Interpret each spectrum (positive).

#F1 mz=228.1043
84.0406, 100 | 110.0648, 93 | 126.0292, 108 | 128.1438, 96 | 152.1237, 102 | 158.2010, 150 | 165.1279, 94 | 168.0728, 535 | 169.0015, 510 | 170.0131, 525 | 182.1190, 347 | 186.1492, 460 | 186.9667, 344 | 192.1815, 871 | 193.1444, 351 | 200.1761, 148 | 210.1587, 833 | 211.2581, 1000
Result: By mass alone: 165.1279 C11H17O+. Elutes at 31.7 min.

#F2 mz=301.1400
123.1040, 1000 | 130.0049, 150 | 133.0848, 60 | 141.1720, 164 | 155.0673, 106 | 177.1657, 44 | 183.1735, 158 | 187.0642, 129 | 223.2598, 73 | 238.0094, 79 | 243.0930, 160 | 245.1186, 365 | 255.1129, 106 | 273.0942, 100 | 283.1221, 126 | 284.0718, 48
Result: Best ion formula, uncertain: C16H22NaO4+. A better scan would help confirm this. Elutes at 31.3 min.

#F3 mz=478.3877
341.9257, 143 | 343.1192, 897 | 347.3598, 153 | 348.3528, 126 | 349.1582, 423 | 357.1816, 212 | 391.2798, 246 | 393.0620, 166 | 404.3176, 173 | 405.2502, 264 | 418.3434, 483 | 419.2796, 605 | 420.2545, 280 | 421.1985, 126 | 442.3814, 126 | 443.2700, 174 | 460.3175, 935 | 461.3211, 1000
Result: Best ion formula, uncertain: C29H52NO4+. A better scan would help confirm this. Some main peaks are unassigned, so the spectrum may be mixed. Elutes at 31.3 min.

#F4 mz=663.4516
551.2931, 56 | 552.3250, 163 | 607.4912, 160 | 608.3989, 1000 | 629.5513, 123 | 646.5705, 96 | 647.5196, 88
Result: [M+H]+ of C42H63O4P, probably Tris(2,4-di-tert-butylphenyl)phosphate, CC(C)(C)c1ccc(OP(=O)(Oc2ccc(C(C)(C)C)cc2C(C)(C)C)Oc2ccc(C(C)(C)C)cc2C(C)(C)C)c(C(C)(C)C)c1. Likely class: Organic phosphoric acids and derivatives. A better scan would help confirm this. Elutes at 30.9 min.
Peak assignments: 608.3989 = C38H57O4P+•
Candidates for C42H63O4P [M+H]+, with the chance of each: Tris(2,4-di-tert-butylphenyl)phosphate, CC(C)(C)c1ccc(OP(=O)(Oc2ccc(C(C)(C)C)cc2C(C)(C)C)Oc2ccc(C(C)(C)C)cc2C(C)(C)C)c(C(C)(C)C)c1: 77%; not listed: 23%

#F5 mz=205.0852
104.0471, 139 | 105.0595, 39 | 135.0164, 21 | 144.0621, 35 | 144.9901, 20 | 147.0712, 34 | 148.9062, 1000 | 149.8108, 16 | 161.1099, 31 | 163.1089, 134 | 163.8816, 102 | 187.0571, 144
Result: The ion is C12H13O3+. A better scan would help confirm this. Some main peaks are unassigned, so the spectrum may be mixed. Elutes at 32.0 min.

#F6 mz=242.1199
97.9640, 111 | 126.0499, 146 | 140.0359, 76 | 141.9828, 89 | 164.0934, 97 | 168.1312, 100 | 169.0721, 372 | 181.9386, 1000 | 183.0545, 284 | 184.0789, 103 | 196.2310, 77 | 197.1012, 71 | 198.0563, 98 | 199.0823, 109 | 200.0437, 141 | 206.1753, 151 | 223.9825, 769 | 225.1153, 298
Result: Best ion formula, uncertain: C12H20NO2S+. A better scan would help confirm this. Some main peaks are unassigned, so the spectrum may be mixed. Elutes at 31.2 min.

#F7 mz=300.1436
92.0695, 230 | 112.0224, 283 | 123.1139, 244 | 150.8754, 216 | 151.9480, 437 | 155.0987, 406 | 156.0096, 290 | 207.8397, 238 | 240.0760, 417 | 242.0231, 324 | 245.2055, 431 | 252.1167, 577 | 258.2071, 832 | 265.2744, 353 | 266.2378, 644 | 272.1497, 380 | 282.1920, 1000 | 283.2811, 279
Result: Neutral losses: CO to 272.1497. By mass alone: 92.0695 C3H10NO2+. Elutes at 30.9 min.

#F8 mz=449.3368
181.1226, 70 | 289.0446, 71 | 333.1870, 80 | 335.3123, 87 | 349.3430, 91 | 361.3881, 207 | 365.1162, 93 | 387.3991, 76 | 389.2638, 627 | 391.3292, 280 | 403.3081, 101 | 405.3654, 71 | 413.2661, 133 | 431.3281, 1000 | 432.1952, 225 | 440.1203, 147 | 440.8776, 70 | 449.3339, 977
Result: Best ion formula, uncertain: C26H45N2O4+. Elutes at 31.5 min.
Peak assignments: 449.3339 = precursor; 431.3281 = C26H43N2O3+; 403.3081 = C25H41NO3+•; 391.3292 = C24H43N2O2+; 181.1226 = C11H17O2+
Candidates for C26H44N2O4 [M+H]+, with the chance of each: CCCCCCCCCCCCCCCC(=O)Nc1ccc(OCC(=O)NCCO)cc1: 12%; not listed: 88%

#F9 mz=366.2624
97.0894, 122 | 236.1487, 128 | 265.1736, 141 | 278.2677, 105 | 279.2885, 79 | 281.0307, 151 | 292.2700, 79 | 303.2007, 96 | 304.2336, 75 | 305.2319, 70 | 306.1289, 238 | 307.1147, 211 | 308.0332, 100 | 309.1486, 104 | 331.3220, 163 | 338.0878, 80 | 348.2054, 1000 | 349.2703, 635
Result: Best ion formula, uncertain: C21H36NO4+. A better scan would help confirm this. Some main peaks are unassigned, so the spectrum may be mixed. Elutes at 32.0 min.

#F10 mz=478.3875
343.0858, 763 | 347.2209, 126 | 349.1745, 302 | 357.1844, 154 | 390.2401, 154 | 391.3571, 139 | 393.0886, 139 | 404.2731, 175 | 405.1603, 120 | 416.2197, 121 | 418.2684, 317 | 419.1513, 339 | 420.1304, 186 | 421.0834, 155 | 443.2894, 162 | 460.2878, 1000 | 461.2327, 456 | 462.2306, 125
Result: Best ion formula, uncertain: C29H52NO4+. A better scan would help confirm this. Some main peaks are unassigned, so the spectrum may be mixed. Elutes at 30.6 min.

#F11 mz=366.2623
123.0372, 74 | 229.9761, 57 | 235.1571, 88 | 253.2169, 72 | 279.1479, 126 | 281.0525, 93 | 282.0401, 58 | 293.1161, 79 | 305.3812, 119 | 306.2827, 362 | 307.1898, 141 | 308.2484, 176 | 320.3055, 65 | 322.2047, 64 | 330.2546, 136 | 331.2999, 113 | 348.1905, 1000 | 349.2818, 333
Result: Best ion formula, uncertain: C21H36NO4+. A better scan would help confirm this. Some main peaks are unassigned, so the spectrum may be mixed. Elutes at 30.8 min.

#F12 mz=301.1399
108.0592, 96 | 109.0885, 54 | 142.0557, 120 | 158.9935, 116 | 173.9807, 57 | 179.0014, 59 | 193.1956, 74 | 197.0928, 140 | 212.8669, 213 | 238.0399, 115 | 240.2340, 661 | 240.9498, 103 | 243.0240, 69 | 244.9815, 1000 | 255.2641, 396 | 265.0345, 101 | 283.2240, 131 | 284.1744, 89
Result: Best ion formula, uncertain: C16H22NaO4+. A better scan would help confirm this. Elutes at 30.4 min.

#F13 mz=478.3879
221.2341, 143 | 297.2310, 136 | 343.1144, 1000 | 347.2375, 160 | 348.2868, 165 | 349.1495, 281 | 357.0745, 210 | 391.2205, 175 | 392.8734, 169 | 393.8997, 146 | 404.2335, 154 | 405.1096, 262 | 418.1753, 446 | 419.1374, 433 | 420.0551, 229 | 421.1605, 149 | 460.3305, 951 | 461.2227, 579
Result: Best ion formula, uncertain: C29H52NO4+. Some main peaks are unassigned, so the spectrum may be mixed. Elutes at 31.7 min.

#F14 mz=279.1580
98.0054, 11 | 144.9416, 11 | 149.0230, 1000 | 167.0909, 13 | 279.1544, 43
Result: Ion C16H23O4+, likely [M+H]+ of C16H22O4; structure open. Elutes at 32.0 min.
Peak assignments: 149.0230 = C8H5O3+
Candidates for C16H22O4 [M+H]+, with the chance of each: Diisobutyl phthalate, CC(C)COC(=O)c1ccccc1C(=O)OCC(C)C: 26%; Dibutyl phthalate, CCCCOC(=O)c1ccccc1C(=O)OCCCC: 7%; Octyl hydrogen phthalate, CCCCCCCCOC(=O)c1ccccc1C(=O)O: 4%; 2-Methyl butyl propyl phthalate, CCCOC(=O)c1ccccc1C(=O)OCC(C)CC: 3%; not listed: 60%

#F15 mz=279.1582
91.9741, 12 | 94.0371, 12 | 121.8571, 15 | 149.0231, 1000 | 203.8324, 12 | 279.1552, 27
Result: Ion C16H23O4+, likely [M+H]+ of C16H22O4; structure open. Elutes at 31.3 min.
Peak assignments: 149.0231 = C8H5O3+
Candidates for C16H22O4 [M+H]+, with the chance of each: Octyl hydrogen phthalate, CCCCCCCCOC(=O)c1ccccc1C(=O)O: 25%; Diisobutyl phthalate, CC(C)COC(=O)c1ccccc1C(=O)OCC(C)C: 7%; Dibutyl phthalate, CCCCOC(=O)c1ccccc1C(=O)OCCCC: 6%; not listed: 62%

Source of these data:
MS platform: LTQ Velos ETD
Method: LC-MS/MS lipidomics positive mode
Run type: blank
Project: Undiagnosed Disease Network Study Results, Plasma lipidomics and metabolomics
